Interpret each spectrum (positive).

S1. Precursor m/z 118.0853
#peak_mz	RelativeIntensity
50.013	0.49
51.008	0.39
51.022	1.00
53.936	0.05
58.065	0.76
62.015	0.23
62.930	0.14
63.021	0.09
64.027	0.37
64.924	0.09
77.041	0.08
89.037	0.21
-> Mass differences fit C2H4O2 to 58.065. Ion formula C5H12NO2+; adduct and structure open. This scan alone may not settle the call. Retention time: 1.4 min.

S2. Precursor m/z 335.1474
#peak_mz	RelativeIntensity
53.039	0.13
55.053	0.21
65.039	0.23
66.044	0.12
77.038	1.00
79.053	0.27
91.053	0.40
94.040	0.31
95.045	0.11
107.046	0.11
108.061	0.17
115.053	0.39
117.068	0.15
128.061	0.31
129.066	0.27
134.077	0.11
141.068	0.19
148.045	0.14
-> Best ion formula, uncertain: C18H23O6+. (p = 0.59). Retention time: 1.7 min.

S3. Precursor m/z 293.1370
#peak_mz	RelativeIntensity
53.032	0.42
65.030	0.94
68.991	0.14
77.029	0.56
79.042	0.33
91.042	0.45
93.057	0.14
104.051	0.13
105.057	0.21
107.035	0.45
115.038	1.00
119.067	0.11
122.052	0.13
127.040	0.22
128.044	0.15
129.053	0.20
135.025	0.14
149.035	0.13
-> Best ion formula, uncertain: C16H21O5+. This scan alone may not settle the call. Some main peaks are unassigned, so the spectrum may be mixed. Retention time: 1.7 min.

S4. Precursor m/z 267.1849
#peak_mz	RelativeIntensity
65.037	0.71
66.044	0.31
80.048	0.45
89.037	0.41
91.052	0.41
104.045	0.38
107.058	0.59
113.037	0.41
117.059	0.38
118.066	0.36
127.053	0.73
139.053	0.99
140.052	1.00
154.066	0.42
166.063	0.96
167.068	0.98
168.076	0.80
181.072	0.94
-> Probably not a sample metabolite as such: calcium adduct ion, CaC14H29NO+. (p = 0.55). Retention time: 1.8 min.

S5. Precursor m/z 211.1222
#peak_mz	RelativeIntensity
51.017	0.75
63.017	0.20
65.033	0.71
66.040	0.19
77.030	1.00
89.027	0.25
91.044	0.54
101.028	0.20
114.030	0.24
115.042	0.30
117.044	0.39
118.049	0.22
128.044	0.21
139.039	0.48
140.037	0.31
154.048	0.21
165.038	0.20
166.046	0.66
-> Best ion formula, uncertain: C14H15N2+. This scan alone may not settle the call. Some main peaks are unassigned, so the spectrum may be mixed. Retention time: 1.9 min.

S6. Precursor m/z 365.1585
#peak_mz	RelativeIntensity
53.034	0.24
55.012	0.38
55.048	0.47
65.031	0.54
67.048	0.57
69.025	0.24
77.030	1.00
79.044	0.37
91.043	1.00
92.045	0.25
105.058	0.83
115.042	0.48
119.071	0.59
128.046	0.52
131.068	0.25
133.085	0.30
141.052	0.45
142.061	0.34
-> Best ion formula, uncertain: C19H25O7+. This scan alone may not settle the call. Some main peaks are unassigned, so the spectrum may be mixed. Retention time: 2.0 min.

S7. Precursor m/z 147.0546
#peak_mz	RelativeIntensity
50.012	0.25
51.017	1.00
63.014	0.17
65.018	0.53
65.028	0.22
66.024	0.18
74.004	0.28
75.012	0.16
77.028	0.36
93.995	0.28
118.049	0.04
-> Best ion formula, uncertain: C8H7N2O+. This scan alone may not settle the call. Some main peaks are unassigned, so the spectrum may be mixed. Retention time: 1.5 min.

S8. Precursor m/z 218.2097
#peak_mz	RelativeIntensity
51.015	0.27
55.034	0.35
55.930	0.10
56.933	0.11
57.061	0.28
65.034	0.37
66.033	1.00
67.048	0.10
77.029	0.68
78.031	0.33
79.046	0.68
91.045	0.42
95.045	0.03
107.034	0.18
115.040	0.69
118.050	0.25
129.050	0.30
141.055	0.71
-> Best ion formula, uncertain: C12H28NO2+. This scan alone may not settle the call. Some main peaks are unassigned, so the spectrum may be mixed. Retention time: 1.4 min.

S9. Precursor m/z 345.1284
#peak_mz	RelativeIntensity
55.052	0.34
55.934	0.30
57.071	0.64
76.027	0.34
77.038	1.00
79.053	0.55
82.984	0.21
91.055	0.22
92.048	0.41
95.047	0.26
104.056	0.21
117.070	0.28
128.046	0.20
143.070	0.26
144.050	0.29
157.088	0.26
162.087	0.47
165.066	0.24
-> Mass differences fit C6H12O6 to 165.066. C17H22NaO6+; most likely C17H22O6 as [M+Na]+. No structure assigned. This ion alone may not settle the call. (p = 0.89). Retention time: 1.5 min.

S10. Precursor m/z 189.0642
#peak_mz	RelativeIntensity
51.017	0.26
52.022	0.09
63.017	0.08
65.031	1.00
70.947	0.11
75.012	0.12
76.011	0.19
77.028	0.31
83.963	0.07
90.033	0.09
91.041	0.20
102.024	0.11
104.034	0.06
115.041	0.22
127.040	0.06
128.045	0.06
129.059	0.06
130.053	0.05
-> Ion formula C10H9N2O2+; adduct and structure open. This scan alone may not settle the call. Some main peaks are unassigned, so the spectrum may be mixed. Retention time: 1.5 min.

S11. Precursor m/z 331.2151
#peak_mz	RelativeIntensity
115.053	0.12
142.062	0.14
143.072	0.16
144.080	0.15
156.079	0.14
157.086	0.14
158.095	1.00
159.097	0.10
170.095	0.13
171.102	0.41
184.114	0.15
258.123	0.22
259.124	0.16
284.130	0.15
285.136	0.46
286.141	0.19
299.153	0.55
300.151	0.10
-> Tentatively CN1C(=CC2=[N+](C)c3ccccc3C2(C)C)C(C)(C)c2ccccc21 (C23H27N2, [M]+). Some main peaks are unassigned, so the spectrum may be mixed. Retention time: 1.8 min.

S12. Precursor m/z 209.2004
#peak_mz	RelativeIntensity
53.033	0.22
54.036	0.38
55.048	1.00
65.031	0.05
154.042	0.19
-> Best ion formula, uncertain: C13H25N2+. This scan alone may not settle the call. Some main peaks are unassigned, so the spectrum may be mixed. Retention time: 1.6 min.

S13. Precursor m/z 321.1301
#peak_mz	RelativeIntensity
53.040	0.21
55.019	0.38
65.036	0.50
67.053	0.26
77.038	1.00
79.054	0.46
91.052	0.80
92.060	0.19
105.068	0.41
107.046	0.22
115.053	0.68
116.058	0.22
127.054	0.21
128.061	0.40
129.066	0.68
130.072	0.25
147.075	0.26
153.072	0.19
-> C17H21O6+; most likely C17H20O6 as [M+H]+. No structure assigned. This scan alone may not settle the call. (p = 0.82). Retention time: 1.7 min.

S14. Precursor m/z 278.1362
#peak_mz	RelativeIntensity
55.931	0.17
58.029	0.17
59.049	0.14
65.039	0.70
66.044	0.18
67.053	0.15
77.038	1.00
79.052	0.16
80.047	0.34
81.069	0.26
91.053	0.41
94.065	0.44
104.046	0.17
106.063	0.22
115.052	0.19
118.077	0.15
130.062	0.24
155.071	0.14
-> Best ion formula, uncertain: C15H20NO4+. (p = 0.61). Retention time: 1.4 min.

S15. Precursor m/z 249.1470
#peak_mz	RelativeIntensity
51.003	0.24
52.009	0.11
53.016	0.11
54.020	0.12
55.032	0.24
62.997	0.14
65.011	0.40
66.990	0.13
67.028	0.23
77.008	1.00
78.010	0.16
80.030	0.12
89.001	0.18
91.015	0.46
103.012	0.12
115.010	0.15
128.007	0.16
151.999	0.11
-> Ion formula C15H21O3+; adduct and structure open. This scan alone may not settle the call. Some main peaks are unassigned, so the spectrum may be mixed. Retention time: 1.7 min.

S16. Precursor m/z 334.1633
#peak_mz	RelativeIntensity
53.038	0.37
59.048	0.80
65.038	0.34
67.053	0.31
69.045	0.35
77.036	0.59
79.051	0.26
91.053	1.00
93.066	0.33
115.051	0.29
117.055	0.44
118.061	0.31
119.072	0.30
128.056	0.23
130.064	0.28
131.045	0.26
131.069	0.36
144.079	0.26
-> Best ion formula, uncertain: C18H24NO5+. This scan alone may not settle the call. (p = 0.85). Retention time: 1.8 min.
Possible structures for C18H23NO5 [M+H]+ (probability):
Seneciphylline, C=C1CC(=CC)C(=O)OC2CCN3CC=C(COC(=O)C1(C)O)C23: 0.18
O=C(O)CON=C1CC2C1CC(CCC(O)c1ccccc1)C2O: 0.03
none of these: 0.79

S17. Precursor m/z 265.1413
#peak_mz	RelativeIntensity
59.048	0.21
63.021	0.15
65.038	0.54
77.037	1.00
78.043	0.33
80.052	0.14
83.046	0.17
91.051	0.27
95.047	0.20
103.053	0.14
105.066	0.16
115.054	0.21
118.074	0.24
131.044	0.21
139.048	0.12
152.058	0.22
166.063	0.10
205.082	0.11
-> C15H21O4+; most likely C15H20O4 as [M+H]+. No structure assigned. This scan alone may not settle the call. (p = 0.77). Retention time: 1.4 min.

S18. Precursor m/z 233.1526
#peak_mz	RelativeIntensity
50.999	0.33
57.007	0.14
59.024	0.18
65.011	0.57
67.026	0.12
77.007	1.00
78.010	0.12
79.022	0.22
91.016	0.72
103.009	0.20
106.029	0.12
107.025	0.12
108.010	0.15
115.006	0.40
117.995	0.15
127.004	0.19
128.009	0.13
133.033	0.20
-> Best ion formula, uncertain: C15H21O2+. This scan alone may not settle the call. Some main peaks are unassigned, so the spectrum may be mixed. Retention time: 1.8 min.

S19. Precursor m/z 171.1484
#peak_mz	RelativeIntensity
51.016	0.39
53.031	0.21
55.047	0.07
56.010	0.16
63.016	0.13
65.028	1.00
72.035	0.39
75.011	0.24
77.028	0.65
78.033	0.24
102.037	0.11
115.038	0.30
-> Best ion formula, uncertain: C9H19N2O+. This scan alone may not settle the call. Some main peaks are unassigned, so the spectrum may be mixed. Retention time: 1.6 min.

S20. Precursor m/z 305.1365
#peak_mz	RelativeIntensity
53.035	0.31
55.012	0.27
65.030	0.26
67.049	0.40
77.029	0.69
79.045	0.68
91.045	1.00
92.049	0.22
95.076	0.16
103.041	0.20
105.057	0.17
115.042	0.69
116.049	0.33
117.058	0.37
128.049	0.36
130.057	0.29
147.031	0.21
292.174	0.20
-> Best ion formula, uncertain: C17H21O5+. This scan alone may not settle the call. Some main peaks are unassigned, so the spectrum may be mixed. Retention time: 1.5 min.

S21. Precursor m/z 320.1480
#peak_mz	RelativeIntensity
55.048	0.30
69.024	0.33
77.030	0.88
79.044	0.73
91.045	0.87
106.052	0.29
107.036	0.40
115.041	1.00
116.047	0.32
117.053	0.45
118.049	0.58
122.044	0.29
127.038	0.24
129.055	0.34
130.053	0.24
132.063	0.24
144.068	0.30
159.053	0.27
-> Best ion formula, uncertain: C17H22NO5+. Some main peaks are unassigned, so the spectrum may be mixed. Retention time: 1.4 min.

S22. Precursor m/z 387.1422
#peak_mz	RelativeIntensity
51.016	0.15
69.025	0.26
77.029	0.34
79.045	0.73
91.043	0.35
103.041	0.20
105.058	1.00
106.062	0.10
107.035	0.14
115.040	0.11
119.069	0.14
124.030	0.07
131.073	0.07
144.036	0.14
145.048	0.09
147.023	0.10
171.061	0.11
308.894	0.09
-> Best ion formula, uncertain: C19H24NaO7+. This ion alone may not settle the call. Some main peaks are unassigned, so the spectrum may be mixed. Retention time: 2.0 min.

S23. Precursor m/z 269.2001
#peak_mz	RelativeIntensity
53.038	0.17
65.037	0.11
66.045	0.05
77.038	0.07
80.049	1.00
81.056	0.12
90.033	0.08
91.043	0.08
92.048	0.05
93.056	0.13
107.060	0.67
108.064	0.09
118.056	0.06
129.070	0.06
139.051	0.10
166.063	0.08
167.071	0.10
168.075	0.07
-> Likely 6PPD, CC(C)CC(C)Nc1ccc(Nc2ccccc2)cc1 (C18H24N2, [M+H]+). Class: Organonitrogen compounds. (p = 0.88). Retention time: 1.9 min.
Possible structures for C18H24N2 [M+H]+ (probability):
6PPD, CC(C)CC(C)Nc1ccc(Nc2ccccc2)cc1: 0.88
4-N-hexan-2-yl-1-N-phenylbenzene-1,4-diamine, CCCCC(C)Nc1ccc(Nc2ccccc2)cc1: 0.04
none of these: 0.08

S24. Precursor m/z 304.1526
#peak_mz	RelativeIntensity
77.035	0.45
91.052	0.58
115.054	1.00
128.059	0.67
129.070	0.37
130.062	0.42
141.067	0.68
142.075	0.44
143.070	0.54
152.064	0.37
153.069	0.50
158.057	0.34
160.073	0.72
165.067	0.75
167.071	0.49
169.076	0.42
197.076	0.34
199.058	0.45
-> C17H22NO4+; most likely C17H21NO4 as [M+H]+. No structure assigned. Retention time: 1.7 min.

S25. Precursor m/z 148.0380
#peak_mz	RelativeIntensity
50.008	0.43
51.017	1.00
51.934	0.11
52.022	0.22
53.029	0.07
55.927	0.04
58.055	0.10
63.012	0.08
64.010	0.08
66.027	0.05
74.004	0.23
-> Best ion formula, uncertain: C8H6NO2+. Some main peaks are unassigned, so the spectrum may be mixed. Retention time: 1.4 min.

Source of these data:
Sample origin: Antarctic bacteria
Instrument: Agilent QTOF
This injection: medium: ES
Project: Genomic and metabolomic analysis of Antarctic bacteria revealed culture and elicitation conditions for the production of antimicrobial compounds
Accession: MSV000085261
